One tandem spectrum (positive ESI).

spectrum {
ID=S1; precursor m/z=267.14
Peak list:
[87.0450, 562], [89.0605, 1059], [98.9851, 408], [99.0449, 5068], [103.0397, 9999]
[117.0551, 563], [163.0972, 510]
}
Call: Low-mass fragments fit 103.0397 C4H7O3+, 89.0605 C4H9O2+, 87.0450 C4H7O2+. Retention 211 s.

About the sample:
Sample origin: Geodermatophilaceae_bacterium
Instrument: Q Exactive
Preparation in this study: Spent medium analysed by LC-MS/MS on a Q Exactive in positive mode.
This injection: treatment: bacterial isolate incubation in plant exudates; material: spent medium; method: Q Exactive, positive mode, LC-MS/MS; strain: URHA0031
Dataset: Avena isolates exudates uptake
Repository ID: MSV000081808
